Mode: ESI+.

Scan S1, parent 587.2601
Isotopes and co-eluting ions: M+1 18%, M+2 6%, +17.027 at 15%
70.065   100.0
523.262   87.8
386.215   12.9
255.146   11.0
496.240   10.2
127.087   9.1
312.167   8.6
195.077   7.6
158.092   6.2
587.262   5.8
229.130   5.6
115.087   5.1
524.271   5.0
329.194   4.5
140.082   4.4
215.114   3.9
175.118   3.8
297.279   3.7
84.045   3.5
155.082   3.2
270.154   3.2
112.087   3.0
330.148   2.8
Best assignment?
Ion C23H39N8O8S+, likely [M+H]+ of C23H38N8O8S; structure open. Class: Polypeptides. Retention 10.1 min. Energy setting: 50.
Possible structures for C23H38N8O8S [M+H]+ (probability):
CS(=O)CCC(NC(=O)C1CCC(=O)N1)C(=O)NCC(=O)N1CCCC1C(=O)NC(CCCNC(=N)N)C(=O)O (in silico), p=0.16
something else, p=0.84
Fragment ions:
70.065 C4H8N+
115.087 C5H11N2O+
127.087 C6H11N2O+
140.082 C6H10N3O+
158.092 C6H12N3O2+
229.130 C9H17N4O3+
255.146 C11H19N4O3+
312.167 C13H22N5O4+
386.215 C15H28N7O5+
496.240 C22H34N5O8+ (loss of CH5N3S)
523.262 C22H35N8O7+ (loss of CH4OS)
587.262 C23H39N8O8S+ (precursor)

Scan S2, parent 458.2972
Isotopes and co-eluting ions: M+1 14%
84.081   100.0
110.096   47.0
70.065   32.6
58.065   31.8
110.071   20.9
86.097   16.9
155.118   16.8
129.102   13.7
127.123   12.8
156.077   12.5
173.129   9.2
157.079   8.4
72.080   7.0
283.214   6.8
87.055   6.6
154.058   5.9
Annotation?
Tentative composition C21H40N5O6+. This spectrum alone may not be enough to confirm it. Retention 10.1 min. Energy setting: 50.
Fragment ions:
58.065 C3H8N+
70.065 C4H8N+
72.080 C4H10N+
84.081 C5H10N+
86.097 C5H12N+
87.055 C3H7N2O+
110.071 C5H8N3+
110.096 C7H12N+
127.123 C7H15N2+
129.102 C6H13N2O+
155.118 C8H15N2O+
156.077 C6H10N3O2+
173.129 C8H17N2O2+

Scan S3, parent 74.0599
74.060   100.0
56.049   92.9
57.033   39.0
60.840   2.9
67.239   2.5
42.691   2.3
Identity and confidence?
Composition C3H8NO+; not identified further. Possibly formed in the source. Retention 10.1 min. Energy setting: 50.
Fragment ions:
56.049 C3H6N+ (loss of H2O)
57.033 C3H5O+ (loss of NH3)
74.060 C3H8NO+ (precursor)

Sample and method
Organism: Escherichia coli
Mass spectrometer: Thermo Orbitrap Exploris 240
Time: 2 h
Dose: 4x MIC
Material: culture supernatant
Strain: clinical isolate
Study: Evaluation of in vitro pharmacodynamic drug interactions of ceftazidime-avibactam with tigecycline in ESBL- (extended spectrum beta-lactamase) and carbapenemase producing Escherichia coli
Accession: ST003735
